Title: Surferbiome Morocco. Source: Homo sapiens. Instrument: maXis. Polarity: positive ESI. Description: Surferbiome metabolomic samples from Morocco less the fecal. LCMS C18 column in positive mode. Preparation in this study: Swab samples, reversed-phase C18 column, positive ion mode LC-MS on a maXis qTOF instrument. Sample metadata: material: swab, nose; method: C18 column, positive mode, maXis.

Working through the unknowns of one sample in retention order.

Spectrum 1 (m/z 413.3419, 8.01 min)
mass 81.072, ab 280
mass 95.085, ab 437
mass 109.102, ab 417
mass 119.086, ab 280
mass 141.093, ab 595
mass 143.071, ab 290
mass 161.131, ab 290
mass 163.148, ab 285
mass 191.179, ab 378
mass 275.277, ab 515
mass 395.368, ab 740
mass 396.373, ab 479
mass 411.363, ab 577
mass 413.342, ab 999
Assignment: Ion formula probably C28H45O2+. A better scan would help confirm this.

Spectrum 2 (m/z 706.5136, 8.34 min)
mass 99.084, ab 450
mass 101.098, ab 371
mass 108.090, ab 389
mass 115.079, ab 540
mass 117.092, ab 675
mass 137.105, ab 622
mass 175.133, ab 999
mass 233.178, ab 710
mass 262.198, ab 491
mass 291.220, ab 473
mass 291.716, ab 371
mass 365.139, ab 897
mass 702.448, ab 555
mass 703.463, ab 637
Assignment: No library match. Formula: undetermined.

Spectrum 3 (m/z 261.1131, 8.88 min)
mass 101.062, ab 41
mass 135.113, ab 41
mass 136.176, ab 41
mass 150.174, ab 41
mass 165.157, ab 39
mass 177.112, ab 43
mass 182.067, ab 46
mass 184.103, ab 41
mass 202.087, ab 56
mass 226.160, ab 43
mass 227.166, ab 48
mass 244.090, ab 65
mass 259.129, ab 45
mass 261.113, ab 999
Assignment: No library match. Formula: undetermined. Low-mass fragments fit 135.113 C5H15N2O2+, 101.062 C5H9O2+.

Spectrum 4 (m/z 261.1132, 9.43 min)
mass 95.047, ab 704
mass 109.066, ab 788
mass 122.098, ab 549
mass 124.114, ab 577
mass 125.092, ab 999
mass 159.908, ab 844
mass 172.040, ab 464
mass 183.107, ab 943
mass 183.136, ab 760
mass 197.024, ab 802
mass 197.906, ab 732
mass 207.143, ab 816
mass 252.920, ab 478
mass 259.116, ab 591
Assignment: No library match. Formula: undetermined. Low-mass fragments fit 124.114 C8H14N+, 122.098 C8H12N+.

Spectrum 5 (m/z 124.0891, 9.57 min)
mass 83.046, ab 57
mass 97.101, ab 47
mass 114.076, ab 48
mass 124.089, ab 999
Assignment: Ion formula probably C6H10N3+. A better scan would help confirm this.

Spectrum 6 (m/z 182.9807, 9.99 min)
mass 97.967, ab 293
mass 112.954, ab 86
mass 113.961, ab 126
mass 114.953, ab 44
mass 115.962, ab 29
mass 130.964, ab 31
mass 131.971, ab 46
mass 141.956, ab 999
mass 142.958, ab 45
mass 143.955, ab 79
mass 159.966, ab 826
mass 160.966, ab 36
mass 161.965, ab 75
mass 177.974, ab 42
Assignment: Reads as inorganic or metal-containing ion.

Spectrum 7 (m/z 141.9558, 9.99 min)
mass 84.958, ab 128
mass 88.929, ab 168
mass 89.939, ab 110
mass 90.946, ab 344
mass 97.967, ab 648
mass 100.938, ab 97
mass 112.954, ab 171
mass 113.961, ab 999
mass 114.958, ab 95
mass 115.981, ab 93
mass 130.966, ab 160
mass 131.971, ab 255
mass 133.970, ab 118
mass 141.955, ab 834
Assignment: Reads as inorganic or metal-containing ion.

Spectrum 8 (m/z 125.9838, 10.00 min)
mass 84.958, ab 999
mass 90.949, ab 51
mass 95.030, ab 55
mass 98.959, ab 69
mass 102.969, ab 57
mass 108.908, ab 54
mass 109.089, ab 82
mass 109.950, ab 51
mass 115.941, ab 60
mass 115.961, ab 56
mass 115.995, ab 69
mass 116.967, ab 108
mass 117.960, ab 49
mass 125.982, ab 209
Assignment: Reads as inorganic or metal-containing ion.
